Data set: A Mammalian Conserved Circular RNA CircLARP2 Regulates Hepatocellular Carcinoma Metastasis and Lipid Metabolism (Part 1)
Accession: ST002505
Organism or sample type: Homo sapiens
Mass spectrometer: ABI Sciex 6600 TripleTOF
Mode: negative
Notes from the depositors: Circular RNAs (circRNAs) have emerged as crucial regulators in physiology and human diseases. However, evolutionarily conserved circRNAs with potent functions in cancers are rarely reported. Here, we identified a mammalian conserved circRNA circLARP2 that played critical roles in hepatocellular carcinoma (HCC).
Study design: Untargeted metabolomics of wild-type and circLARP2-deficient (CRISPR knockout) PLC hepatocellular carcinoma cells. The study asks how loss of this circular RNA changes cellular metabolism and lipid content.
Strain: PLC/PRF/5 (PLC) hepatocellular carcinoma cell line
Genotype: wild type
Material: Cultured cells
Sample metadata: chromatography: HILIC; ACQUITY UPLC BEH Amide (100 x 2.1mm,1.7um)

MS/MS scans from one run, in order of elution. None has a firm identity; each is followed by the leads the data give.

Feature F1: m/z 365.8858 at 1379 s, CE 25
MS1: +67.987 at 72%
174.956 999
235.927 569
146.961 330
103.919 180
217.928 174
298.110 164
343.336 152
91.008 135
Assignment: Likely inorganic or metal-containing ion. (p = 0.80)

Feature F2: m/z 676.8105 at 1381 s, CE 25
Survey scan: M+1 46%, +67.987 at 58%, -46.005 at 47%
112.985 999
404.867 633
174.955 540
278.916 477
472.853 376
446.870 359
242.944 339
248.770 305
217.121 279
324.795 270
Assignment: Likely inorganic or metal-containing ion. (p = 0.80)

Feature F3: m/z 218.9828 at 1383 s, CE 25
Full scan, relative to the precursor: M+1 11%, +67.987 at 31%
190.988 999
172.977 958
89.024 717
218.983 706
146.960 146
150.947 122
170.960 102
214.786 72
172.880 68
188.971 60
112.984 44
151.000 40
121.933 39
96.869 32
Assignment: Likely inorganic or metal-containing ion. (p = 0.80)

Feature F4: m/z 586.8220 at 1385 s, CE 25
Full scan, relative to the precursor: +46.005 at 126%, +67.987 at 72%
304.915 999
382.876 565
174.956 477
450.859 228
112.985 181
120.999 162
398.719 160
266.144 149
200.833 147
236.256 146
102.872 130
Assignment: Likely inorganic or metal-containing ion. (p = 0.80)

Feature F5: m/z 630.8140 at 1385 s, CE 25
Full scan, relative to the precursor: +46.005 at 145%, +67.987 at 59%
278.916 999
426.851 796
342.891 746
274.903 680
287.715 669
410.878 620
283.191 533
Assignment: Likely inorganic or metal-containing ion. (p = 0.65)

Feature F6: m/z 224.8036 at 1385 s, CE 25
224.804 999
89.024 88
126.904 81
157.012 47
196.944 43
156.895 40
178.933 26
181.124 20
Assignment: Likely inorganic or metal-containing ion. (p = 0.80)

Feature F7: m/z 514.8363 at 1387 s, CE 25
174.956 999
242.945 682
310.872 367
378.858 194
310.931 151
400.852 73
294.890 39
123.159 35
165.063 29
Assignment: Likely inorganic or metal-containing ion. (p = 0.80) The spectrum may be mixed.

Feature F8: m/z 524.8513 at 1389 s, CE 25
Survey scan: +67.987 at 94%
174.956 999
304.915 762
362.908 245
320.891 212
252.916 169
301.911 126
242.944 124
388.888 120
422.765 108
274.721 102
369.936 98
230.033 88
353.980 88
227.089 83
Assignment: Likely inorganic or metal-containing ion. (p = 0.80)

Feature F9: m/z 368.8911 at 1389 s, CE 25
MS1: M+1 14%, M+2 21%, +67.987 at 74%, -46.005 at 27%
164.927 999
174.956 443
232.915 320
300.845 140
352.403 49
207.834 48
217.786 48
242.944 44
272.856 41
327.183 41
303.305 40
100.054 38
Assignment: Likely inorganic or metal-containing ion. (p = 0.80)

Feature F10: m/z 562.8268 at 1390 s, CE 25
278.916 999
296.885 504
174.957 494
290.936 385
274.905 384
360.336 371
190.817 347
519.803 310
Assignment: Likely inorganic or metal-containing ion. (p = 0.65)

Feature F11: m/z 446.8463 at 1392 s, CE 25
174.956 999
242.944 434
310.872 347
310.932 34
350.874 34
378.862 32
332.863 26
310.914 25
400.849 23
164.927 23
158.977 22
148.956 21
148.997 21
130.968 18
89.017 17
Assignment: Likely inorganic or metal-containing ion. (p = 0.80) The spectrum may be mixed.

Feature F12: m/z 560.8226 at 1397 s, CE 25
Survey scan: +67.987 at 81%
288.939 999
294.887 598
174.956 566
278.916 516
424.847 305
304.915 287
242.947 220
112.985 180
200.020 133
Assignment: Likely inorganic or metal-containing ion. (p = 0.80)

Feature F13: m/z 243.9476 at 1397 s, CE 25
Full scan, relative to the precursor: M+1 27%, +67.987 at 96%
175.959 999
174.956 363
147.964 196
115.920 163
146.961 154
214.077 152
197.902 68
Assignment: Likely inorganic or metal-containing ion. (p = 0.80)

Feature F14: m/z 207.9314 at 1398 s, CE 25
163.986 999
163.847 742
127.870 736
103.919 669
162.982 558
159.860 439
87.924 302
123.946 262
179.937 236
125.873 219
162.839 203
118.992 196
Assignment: Likely inorganic or metal-containing ion. (p = 0.80) The spectrum may be mixed.

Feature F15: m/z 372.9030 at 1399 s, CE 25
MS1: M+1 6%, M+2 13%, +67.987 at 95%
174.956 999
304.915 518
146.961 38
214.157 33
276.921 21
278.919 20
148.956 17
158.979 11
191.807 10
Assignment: Likely inorganic or metal-containing ion. (p = 0.80)
